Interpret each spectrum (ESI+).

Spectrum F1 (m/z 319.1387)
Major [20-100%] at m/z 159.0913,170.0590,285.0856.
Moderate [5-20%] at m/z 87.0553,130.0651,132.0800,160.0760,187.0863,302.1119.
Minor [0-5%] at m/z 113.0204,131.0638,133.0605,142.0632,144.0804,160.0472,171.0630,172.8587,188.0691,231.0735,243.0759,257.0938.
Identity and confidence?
[M+H]+ of C15H18N4O4; probably Trp-Asn, NC(=O)CC(NC(=O)C(N)Cc1c[nH]c2ccccc12)C(=O)O or a near isomer.
Annotated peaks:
- 302.1119 C15H16N3O4+
- 187.0863 C11H11N2O+
- 170.0590 C11H8NO+
- 160.0760 C10H10NO+
- 159.0913 C10H11N2+
- 132.0800 C9H10N+
- 130.0651 C9H8N+
- 87.0553 C3H7N2O+
Possible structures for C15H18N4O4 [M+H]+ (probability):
- Trp-Asn, NC(=O)CC(NC(=O)C(N)Cc1c[nH]c2ccccc12)C(=O)O (0.78)
- other (0.22)

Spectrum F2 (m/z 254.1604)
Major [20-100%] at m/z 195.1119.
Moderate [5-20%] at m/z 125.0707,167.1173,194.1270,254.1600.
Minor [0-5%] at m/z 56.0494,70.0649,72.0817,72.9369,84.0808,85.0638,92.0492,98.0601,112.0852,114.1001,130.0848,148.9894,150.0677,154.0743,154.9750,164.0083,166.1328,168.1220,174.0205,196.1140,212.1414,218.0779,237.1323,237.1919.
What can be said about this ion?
Tentatively Verpacamide A, NC(N)=NCCCC1NC(=O)C2CCCN2C1=O or a related isomer (C11H19N5O2, [M+H]+).
Annotated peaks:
- 254.1600 C11H20N5O2+ precursor
- 195.1119 C10H15N2O2+
- 167.1173 C9H15N2O+
- 125.0707 C6H9N2O+
- 98.0601 C5H8NO+
Possible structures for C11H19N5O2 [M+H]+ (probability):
- Verpacamide A, NC(N)=NCCCC1NC(=O)C2CCCN2C1=O (0.59)
- other (0.41)

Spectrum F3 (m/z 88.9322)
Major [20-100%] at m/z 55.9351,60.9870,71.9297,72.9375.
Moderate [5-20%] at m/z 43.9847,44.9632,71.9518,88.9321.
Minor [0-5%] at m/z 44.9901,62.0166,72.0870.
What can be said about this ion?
Reads as inorganic or metal-containing ion.

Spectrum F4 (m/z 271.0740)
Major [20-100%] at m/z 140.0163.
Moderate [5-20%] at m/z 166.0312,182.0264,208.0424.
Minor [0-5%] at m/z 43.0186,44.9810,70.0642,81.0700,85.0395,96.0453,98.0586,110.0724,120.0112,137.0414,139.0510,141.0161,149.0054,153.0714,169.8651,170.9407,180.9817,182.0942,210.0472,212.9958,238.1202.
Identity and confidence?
[M+H]+ of C11H14N2O4S, probably 3-(Cystein-S-yl)paracetamol, CC(=O)Nc1ccc(O)c(SCC(N)C(=O)O)c1.
Annotated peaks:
- 208.0424 C10H10NO2S+
- 182.0264 C8H8NO2S+ (*Sc1cc(NC(C)=O)ccc1O)
- 166.0312 C8H8NOS+
- 140.0163 C6H6NOS+
Possible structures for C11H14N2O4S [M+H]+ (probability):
- 3-(Cystein-S-yl)paracetamol, CC(=O)Nc1ccc(O)c(SCC(N)C(=O)O)c1 (0.73)
- other (0.27)

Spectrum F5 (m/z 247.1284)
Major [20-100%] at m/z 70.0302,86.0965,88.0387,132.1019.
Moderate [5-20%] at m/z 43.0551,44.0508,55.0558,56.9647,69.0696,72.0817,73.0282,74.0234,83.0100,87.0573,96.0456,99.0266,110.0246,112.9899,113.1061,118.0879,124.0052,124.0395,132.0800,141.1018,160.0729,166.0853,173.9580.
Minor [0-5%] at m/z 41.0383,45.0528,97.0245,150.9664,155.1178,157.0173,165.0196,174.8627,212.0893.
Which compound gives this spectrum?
C10H19N2O5+; most likely C10H18N2O5 as [M+H]+. No structure assigned.
Annotated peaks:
- 166.0853 C9H12NO2+
- 155.1178 C8H15N2O+
- 141.1018 C7H13N2O+
- 132.1019 C6H14NO2+
- 132.0800 C9H10N+
- 124.0395 C6H6NO2+
- 113.1061 C6H13N2+
- 88.0387 C3H6NO2+
- 86.0965 C5H12N+
- 74.0234 C2H4NO2+
- 73.0282 C3H5O2+
- 69.0696 C5H9+
- 43.0551 C3H7+
- 41.0383 C3H5+
Possible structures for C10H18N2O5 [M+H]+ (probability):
- Leu-Asp, CC(C)CC(N)C(=O)NC(CC(=O)O)C(=O)O (0.04)
- aspartylleucine, CC(C)CC(NC(=O)C(N)CC(=O)O)C(=O)O (0.04)
- Asp-Ile, CCC(C)C(NC(=O)C(N)CC(=O)O)C(=O)O (0.04)
- beta-Aspartylleucine, CC(C)CC(NC(=O)CC(N)C(=O)O)C(=O)O (0.03)
- other (0.85)

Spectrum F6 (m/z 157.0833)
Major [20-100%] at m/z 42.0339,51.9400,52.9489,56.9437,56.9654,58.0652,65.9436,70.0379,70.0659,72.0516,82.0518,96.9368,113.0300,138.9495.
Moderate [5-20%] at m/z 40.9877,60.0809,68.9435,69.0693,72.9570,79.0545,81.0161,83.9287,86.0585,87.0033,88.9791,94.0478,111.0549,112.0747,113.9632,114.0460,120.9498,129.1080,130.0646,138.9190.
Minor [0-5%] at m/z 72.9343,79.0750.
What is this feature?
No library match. Formula: undetermined. Precursor loses C2H5NO2 to 82.0518. By mass alone: 111.0549 C5H7N2O+.

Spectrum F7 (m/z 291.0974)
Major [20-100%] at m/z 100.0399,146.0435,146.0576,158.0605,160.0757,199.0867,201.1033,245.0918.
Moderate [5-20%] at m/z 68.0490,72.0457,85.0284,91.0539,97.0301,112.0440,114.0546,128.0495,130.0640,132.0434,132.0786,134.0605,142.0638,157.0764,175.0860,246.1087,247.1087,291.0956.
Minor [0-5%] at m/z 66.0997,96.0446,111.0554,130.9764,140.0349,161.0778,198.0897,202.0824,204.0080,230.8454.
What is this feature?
C14H15N2O5+; most likely C14H14N2O5 as [M+H]+. No structure assigned.
Annotated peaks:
- 291.0956 C14H15N2O5+ precursor
- 245.0918 C13H13N2O3+
- 199.0867 C12H11N2O+
- 175.0860 C10H11N2O+
- 160.0757 C10H10NO+
- 158.0605 C10H8NO+
- 157.0764 C10H9N2+
- 146.0435 C5H8NO4+
- 142.0638 C10H8N+
- 134.0605 C8H8NO+
- 132.0434 C8H6NO+
- 130.0640 C9H8N+
- 128.0495 C9H6N+
- 114.0546 C5H8NO2+
- 111.0554 C5H7N2O+
- 100.0399 C4H6NO2+
- 96.0446 C5H6NO+
- 91.0539 C7H7+
- 85.0284 C4H5O2+
- 68.0490 C4H6N+

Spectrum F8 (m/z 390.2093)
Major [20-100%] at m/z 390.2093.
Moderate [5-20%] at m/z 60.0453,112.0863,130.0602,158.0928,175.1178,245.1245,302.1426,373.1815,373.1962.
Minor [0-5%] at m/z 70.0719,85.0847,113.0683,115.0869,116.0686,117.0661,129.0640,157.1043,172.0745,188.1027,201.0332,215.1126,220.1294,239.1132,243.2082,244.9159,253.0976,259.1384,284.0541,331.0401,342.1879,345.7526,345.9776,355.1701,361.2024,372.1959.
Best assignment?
Tentative composition C14H28N7O6+.
Annotated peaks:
- 390.2093 C14H28N7O6+ precursor
- 373.1815 C14H25N6O6+
- 355.1701 C14H23N6O5+
- 342.1879 C13H24N7O4+
- 245.1245 C9H17N4O4+
- 239.1132 C10H15N4O3+
- 220.1294 C8H18N3O4+
- 215.1126 C8H15N4O3+
- 188.1027 C7H14N3O3+
- 175.1178 C6H15N4O2+
- 158.0928 C6H12N3O2+
- 130.0602 C4H8N3O2+
- 117.0661 C4H9N2O2+
- 115.0869 C5H11N2O+
- 112.0863 C5H10N3+
Possible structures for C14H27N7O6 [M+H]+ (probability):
- Asn-Thr-Arg, CC(O)C(NC(=O)C(N)CC(N)=O)C(=O)NC(CCCN=C(N)N)C(=O)O (0.15)
- serylglutaminylarginine, NC(=O)CCC(NC(=O)C(N)CO)C(=O)NC(CCCN=C(N)N)C(=O)O (0.06)
- other (0.79)

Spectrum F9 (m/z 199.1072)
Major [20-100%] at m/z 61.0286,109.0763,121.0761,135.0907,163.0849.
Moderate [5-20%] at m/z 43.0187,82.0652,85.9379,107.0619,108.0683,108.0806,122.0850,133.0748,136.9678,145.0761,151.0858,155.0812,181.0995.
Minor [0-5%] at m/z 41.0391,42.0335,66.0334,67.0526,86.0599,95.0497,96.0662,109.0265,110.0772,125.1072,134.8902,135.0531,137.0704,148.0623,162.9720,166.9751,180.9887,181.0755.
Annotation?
C9H15N2O3+; most likely C9H14N2O3 as [M+H]+. No structure assigned.
Annotated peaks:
- 155.0812 C7H11N2O2+
- 151.0858 C8H11N2O+
- 145.0761 C9H9N2+
- 137.0704 C7H9N2O+
- 135.0907 C8H11N2+
- 133.0748 C8H9N2+
- 125.1072 C7H13N2+
- 121.0761 C7H9N2+
- 109.0763 C6H9N2+
- 108.0806 C7H10N+
- 82.0652 C5H8N+
- 66.0334 C4H4N+
- 61.0286 C2H5O2+
- 43.0187 C2H3O+
- 42.0335 C2H4N+
- 41.0391 C3H5+
Possible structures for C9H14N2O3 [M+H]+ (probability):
- 2-Methyl-3-(2',3',4'-trihydroxybutyl)pyrazine, Cc1nccnc1CC(O)C(O)CO (0.39)
- 4-(6-methylpyrazin-2-yl)butane-1,2,3-triol, Cc1cncc(CC(O)C(O)CO)n1 (0.14)
- other (0.47)

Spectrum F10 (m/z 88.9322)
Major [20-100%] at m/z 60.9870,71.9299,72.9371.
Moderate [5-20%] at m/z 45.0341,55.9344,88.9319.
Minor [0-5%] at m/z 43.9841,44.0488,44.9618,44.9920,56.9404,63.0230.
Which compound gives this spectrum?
Reads as inorganic or metal-containing ion.

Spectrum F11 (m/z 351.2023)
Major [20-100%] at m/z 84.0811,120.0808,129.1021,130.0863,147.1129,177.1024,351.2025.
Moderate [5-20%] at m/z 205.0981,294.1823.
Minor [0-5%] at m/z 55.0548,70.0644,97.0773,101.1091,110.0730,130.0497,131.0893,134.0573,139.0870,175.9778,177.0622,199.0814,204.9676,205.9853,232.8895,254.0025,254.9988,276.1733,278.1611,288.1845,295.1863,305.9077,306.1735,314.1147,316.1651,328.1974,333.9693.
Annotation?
Tentatively glycylphenylalanyllysine, NCCCCC(NC(=O)C(Cc1ccccc1)NC(=O)CN)C(=O)O or a related isomer (C17H26N4O4, [M+H]+).
Annotated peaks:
- 351.2025 C17H27N4O4+ precursor
- 177.1024 C10H13N2O+
- 147.1129 C6H15N2O2+
- 130.0863 C6H12NO2+
- 129.1021 C6H13N2O+
- 120.0808 C8H10N+
- 84.0811 C5H10N+
Possible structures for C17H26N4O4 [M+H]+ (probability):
- glycylphenylalanyllysine, NCCCCC(NC(=O)C(Cc1ccccc1)NC(=O)CN)C(=O)O (0.61)
- other (0.39)

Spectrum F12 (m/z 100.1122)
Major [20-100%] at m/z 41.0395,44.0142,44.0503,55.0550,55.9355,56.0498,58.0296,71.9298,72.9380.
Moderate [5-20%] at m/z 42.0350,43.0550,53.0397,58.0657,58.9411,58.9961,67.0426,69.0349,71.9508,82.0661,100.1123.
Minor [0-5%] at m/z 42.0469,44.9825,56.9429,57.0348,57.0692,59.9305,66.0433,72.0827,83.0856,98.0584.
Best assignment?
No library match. Formula: undetermined. Precursor loses C2H7N to 55.0550, C4H8 to 44.0503, C3H9N to 41.0395. By mass alone: 56.0498 C3H6N+.

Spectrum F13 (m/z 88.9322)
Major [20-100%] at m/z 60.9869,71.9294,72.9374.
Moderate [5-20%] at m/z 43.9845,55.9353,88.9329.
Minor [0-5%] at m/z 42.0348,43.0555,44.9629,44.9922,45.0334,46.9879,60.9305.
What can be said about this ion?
Reads as inorganic or metal-containing ion.

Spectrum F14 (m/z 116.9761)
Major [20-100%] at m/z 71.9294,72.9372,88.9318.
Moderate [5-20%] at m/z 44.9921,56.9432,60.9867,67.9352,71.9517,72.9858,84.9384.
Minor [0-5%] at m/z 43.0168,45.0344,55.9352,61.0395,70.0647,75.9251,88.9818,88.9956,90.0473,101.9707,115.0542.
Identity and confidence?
Reads as inorganic or metal-containing ion.

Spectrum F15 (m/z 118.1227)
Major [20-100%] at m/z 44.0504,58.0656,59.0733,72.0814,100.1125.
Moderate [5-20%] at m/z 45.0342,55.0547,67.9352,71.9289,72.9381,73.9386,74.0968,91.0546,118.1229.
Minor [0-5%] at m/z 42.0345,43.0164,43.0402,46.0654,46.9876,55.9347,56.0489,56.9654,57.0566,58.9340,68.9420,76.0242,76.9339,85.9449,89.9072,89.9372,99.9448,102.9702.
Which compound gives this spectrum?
Tentatively N,N-Diethylethanolamine, CCN(CC)CCO (C6H15NO, [M+H]+). The call may need more than this one scan.
Annotated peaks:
- 118.1229 C6H16NO+ precursor
- 100.1125 C6H14N+
- 74.0968 C4H12N+
- 72.0814 C4H10N+
- 58.0656 C3H8N+
- 55.0547 C4H7+
- 45.0342 C2H5O+
Possible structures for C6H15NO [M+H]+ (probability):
- N,N-Diethylethanolamine, CCN(CC)CCO (0.55)
- other (0.45)

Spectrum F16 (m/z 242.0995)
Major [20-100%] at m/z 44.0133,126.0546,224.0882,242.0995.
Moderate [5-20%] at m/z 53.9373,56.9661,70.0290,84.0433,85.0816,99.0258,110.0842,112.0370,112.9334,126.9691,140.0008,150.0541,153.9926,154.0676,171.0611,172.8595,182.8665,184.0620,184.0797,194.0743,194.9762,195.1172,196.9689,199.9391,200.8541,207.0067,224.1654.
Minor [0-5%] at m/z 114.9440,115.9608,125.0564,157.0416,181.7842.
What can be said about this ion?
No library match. Formula: undetermined. Precursor loses H2O to 224.0882. By mass alone: 70.0290 C3H4NO+.

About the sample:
Organism or sample type: Homo sapiens
Instrument: 6545 Q-TOF LC/MS
Title: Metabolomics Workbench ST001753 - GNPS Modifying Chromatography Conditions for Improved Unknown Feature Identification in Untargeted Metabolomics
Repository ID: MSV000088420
